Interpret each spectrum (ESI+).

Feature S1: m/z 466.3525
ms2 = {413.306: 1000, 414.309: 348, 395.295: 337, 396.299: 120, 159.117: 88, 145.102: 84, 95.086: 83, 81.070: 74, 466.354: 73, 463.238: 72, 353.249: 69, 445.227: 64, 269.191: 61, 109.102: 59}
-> Ion C27H48NO5+, likely [M+NH4]+ of C27H44O5; structure open. RT 253 s.
Fragment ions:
  81.070 C6H9+
  95.086 C7H11+
  109.102 C8H13+
  145.102 C11H13+
  159.117 C12H15+
  353.249 C24H33O2+
  395.295 C27H39O2+ (H9NO3 lost)
  413.306 C27H41O3+ (2 H2O + NH3 lost)
  466.354 C27H48NO5+ precursor
Structure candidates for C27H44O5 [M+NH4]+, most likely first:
  7beta,12alpha-Dihydroxy-3-oxo-5beta-cholestan-26-oic acid, CC(CCCC(C)C1CCC2C3C(O)CC4CC(=O)CCC4(C)C3CC(O)C12C)C(=O)O: 0.22
  CC(CCC(O)C(C)C(=O)O)C1CCC2C3C(O)C=C4CC(O)CCC4(C)C3CCC12C: 0.04
  C=CCC1C(O)C2C(CC(O)C3(C)C(C(C)CCC(=O)O)CCC23)C2(C)CCC(O)CC12: 0.04
  other: 0.70

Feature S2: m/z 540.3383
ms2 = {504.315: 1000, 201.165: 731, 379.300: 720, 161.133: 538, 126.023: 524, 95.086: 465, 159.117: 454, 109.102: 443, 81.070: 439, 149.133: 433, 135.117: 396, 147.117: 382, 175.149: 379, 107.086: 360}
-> Ion formula probably C29H50NO6S+. This spectrum alone may not be enough to confirm it. RT 268 s.
Fragment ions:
  81.070 C6H9+
  95.086 C7H11+
  107.086 C8H11+
  109.102 C8H13+
  126.023 C2H8NO3S+
  135.117 C10H15+
  147.117 C11H15+
  149.133 C11H17+
  159.117 C12H15+
  161.133 C12H17+
  175.149 C13H19+
  201.165 C15H21+
  379.300 C27H39O+
  504.315 C29H46NO4S+ (2 H2O lost)

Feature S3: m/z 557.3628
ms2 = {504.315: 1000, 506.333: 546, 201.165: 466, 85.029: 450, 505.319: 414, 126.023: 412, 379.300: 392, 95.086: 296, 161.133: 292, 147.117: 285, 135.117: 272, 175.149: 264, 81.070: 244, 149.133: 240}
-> Ion C29H53N2O6S+, likely [M+NH4]+ of C29H49NO6S; structure open. RT 269 s.
Fragment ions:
  81.070 C6H9+
  85.029 C4H5O2+
  95.086 C7H11+
  126.023 C2H8NO3S+
  135.117 C10H15+
  147.117 C11H15+
  149.133 C11H17+
  161.133 C12H17+
  175.149 C13H19+
  201.165 C15H21+
  504.315 C29H46NO4S+ (2 H2O + NH3 lost)

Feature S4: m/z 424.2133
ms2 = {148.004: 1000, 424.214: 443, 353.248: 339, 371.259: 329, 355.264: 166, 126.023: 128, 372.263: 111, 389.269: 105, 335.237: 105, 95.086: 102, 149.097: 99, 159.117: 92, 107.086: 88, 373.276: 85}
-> Ion C20H35NNaO5S+, likely [M+Na]+ of C20H35NO5S; structure open. Class: Fatty Acyls. RT 272 s.
Fragment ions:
  95.086 C7H11+
  107.086 C8H11+
  126.023 C2H8NO3S+
  148.004 C2H7NNaO3S+
  149.097 C10H13O+
  159.117 C12H15+
  424.214 C20H35NNaO5S+ precursor

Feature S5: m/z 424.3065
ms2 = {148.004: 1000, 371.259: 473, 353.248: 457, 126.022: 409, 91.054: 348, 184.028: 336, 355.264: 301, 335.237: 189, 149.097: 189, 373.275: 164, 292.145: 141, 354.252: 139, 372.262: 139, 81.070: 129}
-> Ion C24H42NO5+, likely [M+NH4]+ of C24H38O5; structure open. RT 274 s.

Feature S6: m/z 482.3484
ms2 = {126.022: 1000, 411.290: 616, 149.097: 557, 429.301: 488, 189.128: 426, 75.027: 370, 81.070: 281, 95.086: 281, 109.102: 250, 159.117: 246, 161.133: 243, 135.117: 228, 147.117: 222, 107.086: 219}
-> Ion formula probably C27H48NO6+. RT 275 s.
Fragment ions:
  81.070 C6H9+
  95.086 C7H11+
  107.086 C8H11+
  109.102 C8H13+
  135.117 C10H15+
  147.117 C11H15+
  149.097 C10H13O+
  159.117 C12H15+
  161.133 C12H17+
  189.128 C13H17O+
  411.290 C27H39O3+ (H9NO3 lost)
  429.301 C27H41O4+ (2 H2O + NH3 lost)

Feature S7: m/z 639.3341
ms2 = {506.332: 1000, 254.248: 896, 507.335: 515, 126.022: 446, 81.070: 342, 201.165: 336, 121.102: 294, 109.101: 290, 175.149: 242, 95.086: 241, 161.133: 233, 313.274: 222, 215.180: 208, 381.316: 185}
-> Ion C29H55N2O9S2+, likely [M+NH4]+ of C29H51NO9S2; structure open. RT 275 s.
Fragment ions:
  81.070 C6H9+
  95.086 C7H11+
  109.101 C8H13+
  121.102 C9H13+
  126.022 C2H8NO3S+
  161.133 C12H17+
  175.149 C13H19+
  201.165 C15H21+
  215.180 C16H23+
  254.248 C16H32NO+
  313.274 C19H37O3+
  381.316 C27H41O+
  507.335 C26H51O7S+

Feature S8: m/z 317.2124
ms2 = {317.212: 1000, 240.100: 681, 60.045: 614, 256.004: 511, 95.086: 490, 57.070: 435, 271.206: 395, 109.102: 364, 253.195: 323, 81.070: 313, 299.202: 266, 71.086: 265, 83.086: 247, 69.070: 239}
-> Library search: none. No formula scored well. Mass differences fit H2O to 299.202, CH2O2 to 271.206. By mass alone: 109.102 C8H13+, 95.086 C7H11+, 83.086 C6H11+, 81.070 C6H9+, 71.086 C5H11+, 69.070 C5H9+, 60.045 C2H6NO+, 57.070 C4H9+. RT 304 s.

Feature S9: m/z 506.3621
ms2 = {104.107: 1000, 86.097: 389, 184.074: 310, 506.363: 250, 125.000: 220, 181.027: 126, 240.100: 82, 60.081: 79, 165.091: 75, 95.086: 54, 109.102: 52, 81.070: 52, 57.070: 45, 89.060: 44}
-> Ion C26H53NO6P+, likely [M+H]+ of C26H52NO6P; structure open. RT 317 s.
Fragment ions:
  57.070 C4H9+
  60.081 C3H10N+
  81.070 C6H9+
  86.097 C5H12N+
  95.086 C7H11+
  104.107 C5H14NO+
  109.102 C8H13+
  125.000 C2H6O4P+
  165.091 C10H13O2+
  181.027 C5H10O5P+
  184.074 C5H15NO4P+
  240.100 C8H19NO5P+
  506.363 C26H53NO6P+ precursor

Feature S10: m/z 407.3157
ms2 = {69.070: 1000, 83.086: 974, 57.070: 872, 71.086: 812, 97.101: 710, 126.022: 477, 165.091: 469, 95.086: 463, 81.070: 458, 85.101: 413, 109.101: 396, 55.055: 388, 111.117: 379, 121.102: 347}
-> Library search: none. No formula scored well. By mass alone: 121.102 C9H13+, 111.117 C8H15+, 109.101 C8H13+, 97.101 C7H13+, 95.086 C7H11+, 85.101 C6H13+, 83.086 C6H11+, 81.070 C6H9+, 71.086 C5H11+, 69.070 C5H9+, 57.070 C4H9+, 55.055 C4H7+. RT 317 s.

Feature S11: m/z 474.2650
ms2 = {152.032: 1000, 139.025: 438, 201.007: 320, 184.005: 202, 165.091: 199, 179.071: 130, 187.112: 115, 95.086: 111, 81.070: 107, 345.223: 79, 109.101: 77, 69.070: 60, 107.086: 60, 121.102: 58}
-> Ion C25H41NNaO4S+, likely [M+Na]+ of C25H41NO4S; structure open. RT 319 s.
Fragment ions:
  69.070 C5H9+
  81.070 C6H9+
  95.086 C7H11+
  107.086 C8H11+
  109.101 C8H13+
  121.102 C9H13+
  152.032 C5H7NNaO3+
  165.091 C10H13O2+
  179.071 C10H11O3+
  184.005 C5H7NNaO3S+
  187.112 C13H15O+
  345.223 C20H34NaOS+
Structure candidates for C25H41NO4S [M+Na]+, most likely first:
  CC(=O)NC(CS(=O)CC=C(C)CCC=C(C)CCC=C(C)CCC=C(C)C)C(=O)O: 0.43
  other: 0.57

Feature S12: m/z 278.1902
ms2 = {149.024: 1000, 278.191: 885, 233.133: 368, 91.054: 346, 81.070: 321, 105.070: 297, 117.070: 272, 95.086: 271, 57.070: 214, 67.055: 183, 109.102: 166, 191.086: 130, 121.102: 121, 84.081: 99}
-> The ion is C20H24N+. RT 321 s.
Fragment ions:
  57.070 C4H9+
  67.055 C5H7+
  81.070 C6H9+
  84.081 C5H10N+
  91.054 C7H7+
  95.086 C7H11+
  105.070 C8H9+
  109.102 C8H13+
  117.070 C9H9+
  121.102 C9H13+
  191.086 C15H11+ (C5H13N lost)
  233.133 C18H17+ (C2H7N lost)
  278.191 C20H24N+ precursor

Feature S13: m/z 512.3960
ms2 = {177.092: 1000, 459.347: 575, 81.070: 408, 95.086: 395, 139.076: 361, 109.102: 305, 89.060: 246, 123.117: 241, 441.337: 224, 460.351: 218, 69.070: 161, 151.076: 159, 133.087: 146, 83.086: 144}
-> Ion formula probably C29H54NO6+. This spectrum alone may not be enough to confirm it. RT 323 s.
Fragment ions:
  69.070 C5H9+
  81.070 C6H9+
  83.086 C6H11+
  95.086 C7H11+
  109.102 C8H13+
  123.117 C9H15+
  139.076 C8H11O2+
  151.076 C9H11O2+
  177.092 C11H13O2+
  441.337 C29H45O3+ (H9NO3 lost)
  459.347 C29H47O4+ (2 H2O + NH3 lost)

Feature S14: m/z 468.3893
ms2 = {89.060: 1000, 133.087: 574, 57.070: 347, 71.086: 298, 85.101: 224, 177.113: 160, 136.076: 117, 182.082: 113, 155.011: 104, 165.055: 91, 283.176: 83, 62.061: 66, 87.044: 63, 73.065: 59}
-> Tentatively Hexaethylene glycol monododecyl ether, CCCCCCCCCCCCOCCOCCOCCOCCOCCOCCO or a related isomer (C24H50O7, [M+NH4]+). RT 329 s.
Fragment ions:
  57.070 C4H9+
  71.086 C5H11+
  73.065 C4H9O+
  85.101 C6H13+
  87.044 C4H7O2+
  283.176 C12H27O7+
Structure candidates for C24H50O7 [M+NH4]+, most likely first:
  Hexaethylene glycol monododecyl ether, CCCCCCCCCCCCOCCOCCOCCOCCOCCOCCO: 0.54
  other: 0.46

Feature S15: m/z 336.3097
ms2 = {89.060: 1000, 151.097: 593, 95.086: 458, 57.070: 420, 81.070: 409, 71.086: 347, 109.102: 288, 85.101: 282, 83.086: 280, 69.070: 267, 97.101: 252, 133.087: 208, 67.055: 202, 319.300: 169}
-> Likely Triethylene Glycol Monododecyl Ether, CCCCCCCCCCCCOCCOCCOCCO or a close isomer (C18H38O4, [M+NH4]+). RT 330 s.
Fragment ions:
  57.070 C4H9+
  67.055 C5H7+
  69.070 C5H9+
  71.086 C5H11+
  81.070 C6H9+
  83.086 C6H11+
  85.101 C6H13+
  95.086 C7H11+
  97.101 C7H13+
  109.102 C8H13+
  151.097 C6H15O4+
Structure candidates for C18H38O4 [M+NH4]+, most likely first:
  Triethylene Glycol Monododecyl Ether, CCCCCCCCCCCCOCCOCCOCCO: 0.44
  other: 0.56

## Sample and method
Organism: Mus musculus
Instrument: Q Exactive
Preparation in this study: Fecal extracts analysed by untargeted LC-MS/MS on a Q Exactive; raw data converted to mzXML and processed with GNPS and MZmine feature detection.
Sample: material: feces
Data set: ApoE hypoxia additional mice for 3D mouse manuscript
Tags: bile acids, murine
